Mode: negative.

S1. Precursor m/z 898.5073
mid, 5–20 % at m/z 78.9582 242.0153.
high, 20–50 % at m/z 152.9955 223.0012 296.2691 304.2369 431.2589 432.2630 593.3127 594.3153.
top, > 50 % at m/z 112.9850 241.0127 295.2645 [C19H35O2-] 303.2343.
-> Likely the lipid PS 36:3 (C42H76NO10P, [M+CF3COO]-). This ion alone may not settle the call. The spectrum may be mixed. It comes off at 533 s. Collision energy 25.

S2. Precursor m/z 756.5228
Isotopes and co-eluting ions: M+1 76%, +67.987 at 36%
mid, 5–20 % at m/z 79.9146 198.8899 249.2132 253.2198 279.2352 306.9053 464.3180 618.9830.
high, 20–50 % at m/z 297.2462 [C21H31N-•] 696.5024.
top, > 50 % at m/z 249.1870 [C16H25O2-].
-> Tentatively the lipid PC O-32:4 (C40H74NO7P, [M+HCOO]-). It comes off at 529 s. Collision energy 25.

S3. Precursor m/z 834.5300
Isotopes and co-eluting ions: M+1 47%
mid, 5–20 % at m/z 79.9244 253.2190 [C16H29O2-] 255.2346 [C16H31O2-] 262.0883 [C17H12NO2-] 435.2529 [C21H40O7P-].
high, 20–50 % at m/z 78.9584 [O3P-] 327.2353 747.5049 774.5440 834.5268 [C46H77NO10P- precursor].
top, > 50 % at m/z 152.9953 281.2491 [C18H33O2-] 329.2507 [C22H33O2-] 417.2421 [C21H38O6P-].
-> Likely formula C46H78NO10P ([M-H]-, ion C46H77NO10P-). It comes off at 538 s. Collision energy 25.

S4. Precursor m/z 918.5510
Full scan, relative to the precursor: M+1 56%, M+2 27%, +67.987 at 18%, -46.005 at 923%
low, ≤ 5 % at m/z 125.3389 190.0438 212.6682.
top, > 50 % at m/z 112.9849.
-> Tentative composition C48H82NNaO12P-. This ion alone may not settle the call. It comes off at 528 s. Collision energy 25.

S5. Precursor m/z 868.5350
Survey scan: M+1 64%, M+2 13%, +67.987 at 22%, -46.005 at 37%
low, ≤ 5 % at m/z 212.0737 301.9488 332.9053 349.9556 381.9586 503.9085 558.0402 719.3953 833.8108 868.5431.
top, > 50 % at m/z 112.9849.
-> Ion formula C44H80NNaO12P-; adduct and structure open. This ion alone may not settle the call. It comes off at 523 s. Collision energy 25.

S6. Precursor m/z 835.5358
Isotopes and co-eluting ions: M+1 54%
mid, 5–20 % at m/z 78.9585 [O3P-] 282.2542 327.2375 330.2536 418.2468 427.9512.
high, 20–50 % at m/z 152.9956 [C3H6O5P-] 241.0121 [C6H10O8P-] 281.2488 [C18H33O2-] 328.2409 [C22H32O2-•] 417.2453 [C28H33O3-] 748.4968 775.5491.
top, > 50 % at m/z 835.5252.
-> Tentative composition C43H80O13P-. It comes off at 524 s. Collision energy 25.

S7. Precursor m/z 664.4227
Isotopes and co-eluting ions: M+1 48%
low, ≤ 5 % at m/z 168.0423 168.9814 169.0866 [C9H13O3-] 187.0977 301.9038 528.8796.
mid, 5–20 % at m/z 480.3127 605.3503 664.4202 [C33H63NO10P- precursor].
top, > 50 % at m/z 125.0966 [C8H13O-] 201.1133 [C10H17O4-] 255.2338 [C16H31O2-].
-> Likely formula C33H64NO10P ([M-H]-, ion C33H63NO10P-). It comes off at 524 s. Collision energy 25.

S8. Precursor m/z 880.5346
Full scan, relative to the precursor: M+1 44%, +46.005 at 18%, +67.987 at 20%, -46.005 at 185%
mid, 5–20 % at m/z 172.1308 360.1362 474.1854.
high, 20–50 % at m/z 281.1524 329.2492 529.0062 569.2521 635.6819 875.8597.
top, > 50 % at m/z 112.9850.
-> Tentative composition C47H79NO12P-. This ion alone may not settle the call. Much of the strong signal is not assigned to this ion. It comes off at 532 s. Collision energy 25.

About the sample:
Organism: Homo sapiens
Mass spectrometer: ABI Sciex 6600 TripleTOF
Strain: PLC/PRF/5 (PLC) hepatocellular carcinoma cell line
Material: Cultured cells
Genotype: wild type
Sample: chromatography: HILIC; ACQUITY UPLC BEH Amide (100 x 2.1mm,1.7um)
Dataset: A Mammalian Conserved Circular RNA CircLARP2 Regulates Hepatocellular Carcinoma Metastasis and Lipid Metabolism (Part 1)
